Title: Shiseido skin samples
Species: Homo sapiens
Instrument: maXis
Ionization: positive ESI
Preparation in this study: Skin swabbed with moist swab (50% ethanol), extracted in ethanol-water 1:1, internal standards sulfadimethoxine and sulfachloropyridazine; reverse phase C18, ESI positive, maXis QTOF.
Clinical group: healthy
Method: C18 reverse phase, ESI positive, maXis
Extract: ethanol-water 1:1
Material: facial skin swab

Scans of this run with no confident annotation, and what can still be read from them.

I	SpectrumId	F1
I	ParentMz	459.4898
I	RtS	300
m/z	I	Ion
111.073	45
212.243	38
230.248	999	C14H32NO+
230.287	39
231.254	142
233.067	56
244.104	50
245.139	42
255.089	37
281.061	35
285.352	48
329.877	38
333.181	47
343.172	52
385.811	51
390.386	39
430.337	36
459.491	184	precursor
$$$$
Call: Ion formula probably C28H63N2O2+. This scan alone may not settle the call.

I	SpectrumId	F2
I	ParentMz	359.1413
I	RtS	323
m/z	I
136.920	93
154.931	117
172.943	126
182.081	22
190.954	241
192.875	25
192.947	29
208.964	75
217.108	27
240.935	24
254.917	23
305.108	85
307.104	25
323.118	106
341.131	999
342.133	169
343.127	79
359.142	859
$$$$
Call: Losses from the precursor: H2O to 341.131, 2 H2O to 323.118.

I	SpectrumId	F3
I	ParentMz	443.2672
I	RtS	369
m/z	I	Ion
133.089	76
142.939	37
163.142	33
177.113	62	C8H17O4+
195.121	229
222.978	31
255.873	34
299.008	31
357.227	38
359.377	31
363.311	999	C20H43O5+ (loss of SO3)
364.315	198
365.315	91
381.340	32
383.159	50
419.174	44
420.187	36
432.314	44
$$$$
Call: Tentatively CCCCCCCCCCCCOCCOCCOCCOCCOS(=O)(=O)O or a related isomer (C20H42O8S, [M+H]+). This scan alone may not settle the call.
Candidates for C20H42O8S [M+H]+, with the chance of each: 0.51 CCCCCCCCCCCCOCCOCCOCCOCCOS(=O)(=O)O | 0.49 none of these

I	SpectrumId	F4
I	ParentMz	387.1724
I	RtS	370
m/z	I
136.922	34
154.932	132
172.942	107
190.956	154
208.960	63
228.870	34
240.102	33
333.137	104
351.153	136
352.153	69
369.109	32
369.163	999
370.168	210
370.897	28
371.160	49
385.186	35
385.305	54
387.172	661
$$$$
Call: Losses from the precursor: H2O to 369.163, 2 H2O to 351.153.

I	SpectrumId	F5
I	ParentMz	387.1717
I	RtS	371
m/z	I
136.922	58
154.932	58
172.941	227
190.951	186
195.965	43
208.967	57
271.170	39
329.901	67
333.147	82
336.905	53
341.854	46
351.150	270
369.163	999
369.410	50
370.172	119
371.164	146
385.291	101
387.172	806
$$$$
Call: Losses from the precursor: H2O to 369.163, 2 H2O to 351.150.

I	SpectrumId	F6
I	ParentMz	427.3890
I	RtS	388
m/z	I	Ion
236.046	24
273.161	22
324.326	999	C21H42NO+
325.330	261
326.331	59
380.237	46
425.278	33
427.388	308	precursor
$$$$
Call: Tentatively carboxymethyl-dimethyl-[3-(octadecanoylamino)propyl]azanium, CCCCCCCCCCCCCCCCCC(=O)NCCC[N+](C)(C)CC(=O)[O-] or a related isomer (C25H50N2O3, [M+H]+).
Candidates for C25H50N2O3 [M+H]+, with the chance of each: 0.66 carboxymethyl-dimethyl-[3-(octadecanoylamino)propyl]azanium, CCCCCCCCCCCCCCCCCC(=O)NCCC[N+](C)(C)CC(=O)[O-] | 0.06 CC(C)CCCCCCCCCCCCCCC(=O)NCCC[N+](C)(C)CC(=O)[O-] | 0.28 none of these

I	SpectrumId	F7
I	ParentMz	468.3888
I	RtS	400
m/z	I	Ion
111.124	48
133.070	45
133.088	82
177.113	165
193.944	47
213.223	47	C14H29O+
257.268	93
283.176	77	C12H27O7+
291.915	53
353.366	45
389.304	47
402.894	43
407.342	53	C22H47O6+ (loss of C2H7NO)
443.845	45
451.362	999	C24H51O7+ (loss of NH3)
452.365	464
453.364	54
468.390	543
$$$$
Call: Likely formula C24H50O7 ([M+NH4]+, ion C24H54NO7+). This scan alone may not settle the call.
Candidates for C24H50O7 [M+NH4]+, with the chance of each: 0.36 Hexaethylene glycol monododecyl ether, CCCCCCCCCCCCOCCOCCOCCOCCOCCOCCO | 0.03 CCCCCCCCCCC(C)OCCOCCOCCOCCOCCOCCO (in silico) | 0.03 CCCCCCCC(CCCC)OCCOCCOCCOCCOCCOCCO | 0.58 none of these

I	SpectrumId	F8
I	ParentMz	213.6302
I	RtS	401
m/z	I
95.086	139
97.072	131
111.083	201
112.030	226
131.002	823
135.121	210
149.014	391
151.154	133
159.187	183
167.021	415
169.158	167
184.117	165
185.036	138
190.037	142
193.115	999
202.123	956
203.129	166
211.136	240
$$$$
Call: Unassigned.

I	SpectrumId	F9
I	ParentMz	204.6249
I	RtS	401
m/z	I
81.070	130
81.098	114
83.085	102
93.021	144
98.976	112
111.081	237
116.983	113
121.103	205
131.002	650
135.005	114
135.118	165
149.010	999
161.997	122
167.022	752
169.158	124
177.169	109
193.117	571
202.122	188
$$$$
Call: No confident match or formula.

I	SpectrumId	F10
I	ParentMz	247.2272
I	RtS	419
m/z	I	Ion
97.104	62
103.076	86	C5H11O2+
117.093	37
124.087	119
124.118	47
154.023	49
173.150	72
191.183	39
207.053	42
223.144	44
227.092	52
229.037	35
229.217	999	C14H29O2+ (loss of H2O)
230.217	223
235.087	44
237.161	52
239.232	36
247.230	576	precursor
$$$$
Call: Ion formula probably C14H31O3+. This scan alone may not settle the call.

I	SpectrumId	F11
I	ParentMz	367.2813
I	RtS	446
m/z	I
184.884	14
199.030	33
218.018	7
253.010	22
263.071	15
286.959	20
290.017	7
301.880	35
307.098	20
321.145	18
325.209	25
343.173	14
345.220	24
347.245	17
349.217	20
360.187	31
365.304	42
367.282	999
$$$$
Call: Ion formula probably C20H40NaO4+. Another ion of the same compound would help confirm this.

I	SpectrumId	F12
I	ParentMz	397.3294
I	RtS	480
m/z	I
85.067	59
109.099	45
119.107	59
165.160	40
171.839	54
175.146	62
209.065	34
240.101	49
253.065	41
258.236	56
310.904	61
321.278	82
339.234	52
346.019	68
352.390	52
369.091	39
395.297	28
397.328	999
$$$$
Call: Small ions: 119.107 C6H15O2+, 85.067 C5H9O+.

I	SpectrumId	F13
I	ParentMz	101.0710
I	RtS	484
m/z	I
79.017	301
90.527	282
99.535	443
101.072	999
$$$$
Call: Ion formula probably C4H9N2O+. This scan alone may not settle the call.

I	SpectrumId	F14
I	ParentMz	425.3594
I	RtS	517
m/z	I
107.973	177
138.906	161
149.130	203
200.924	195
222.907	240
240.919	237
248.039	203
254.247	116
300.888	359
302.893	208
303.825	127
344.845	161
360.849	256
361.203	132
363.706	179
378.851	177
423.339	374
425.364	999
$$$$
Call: Ion formula probably C24H50NaO4+. Another ion of the same compound would help confirm this. Much of the strong signal is not assigned to this ion.

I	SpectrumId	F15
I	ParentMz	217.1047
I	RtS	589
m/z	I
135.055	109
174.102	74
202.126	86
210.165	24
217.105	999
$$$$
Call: Reads as inorganic or metal-containing ion. This scan alone may not settle the call.

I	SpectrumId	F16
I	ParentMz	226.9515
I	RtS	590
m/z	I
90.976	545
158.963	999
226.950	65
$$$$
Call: Probably not a sample metabolite as such: salt cluster ion, C3H3O6Na4+.

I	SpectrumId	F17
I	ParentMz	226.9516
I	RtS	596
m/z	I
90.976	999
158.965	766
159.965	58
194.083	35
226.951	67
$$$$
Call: Reads as inorganic or metal-containing ion.

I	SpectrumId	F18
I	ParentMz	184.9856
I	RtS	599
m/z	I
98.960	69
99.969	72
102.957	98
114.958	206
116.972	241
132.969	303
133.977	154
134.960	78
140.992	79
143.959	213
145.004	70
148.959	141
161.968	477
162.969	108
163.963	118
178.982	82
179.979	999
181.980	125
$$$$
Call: Reads as inorganic or metal-containing ion.
